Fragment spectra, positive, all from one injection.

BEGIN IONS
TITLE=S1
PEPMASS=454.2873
336.245 10
317.228 13
315.274 12
314.273 12
313.269 100 C19H37O3+
277.129 11
257.248 18 C16H33O2+
203.178 15 C15H23+
191.175 17
187.141 21
175.111 11 C12H15O+
171.118 10 C13H15+
165.131 11
155.007 11
121.099 12
109.102 15 C8H13+
108.074 10
105.072 11
END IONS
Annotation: Ion C21H45NO7P+, likely [M+H]+ of C21H44NO7P; structure open. This scan alone may not settle the call. Observed at 9.0 min.

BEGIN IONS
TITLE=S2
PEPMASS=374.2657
374.267 62 C23H36NO3+ precursor
372.243 20
335.178 11
301.175 13 C19H25O3+ (loss of C4H11N)
280.096 10
278.245 10 C18H32NO+ (loss of C5H4O2)
217.198 13
163.073 30
161.136 14
149.059 24 C9H9O2+
145.069 11
137.057 20 C8H9O2+
133.098 14
133.067 14
131.044 10
124.048 14
123.043 100 C7H7O2+
107.051 14
END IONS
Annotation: Ion C23H36NO3+, likely [M+H]+ of C23H35NO3; structure open. Class: Phenols. This scan alone may not settle the call. Observed at 9.3 min.
Candidates for C23H35NO3 [M+H]+, with the chance of each: CC(C)CNC(=O)C=CC=CCCCCCCCCc1ccc(O)c(O)c1 (in silico), p=0.18; something else, p=0.82

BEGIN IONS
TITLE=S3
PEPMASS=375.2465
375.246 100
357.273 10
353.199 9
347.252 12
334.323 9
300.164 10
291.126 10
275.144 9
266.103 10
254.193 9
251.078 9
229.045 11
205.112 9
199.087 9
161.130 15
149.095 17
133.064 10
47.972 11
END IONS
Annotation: Best ion formula, uncertain: C21H36NaO4+. Another ion of the same compound would help confirm this. Observed at 10.1 min.

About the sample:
Organism or sample type: Homo sapiens
Acquired on: maXis
Study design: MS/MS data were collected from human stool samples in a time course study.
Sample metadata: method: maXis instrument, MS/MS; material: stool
Study: Human Stool Study from Human Stool
Tags: Human, Time Course, Stool
MassIVE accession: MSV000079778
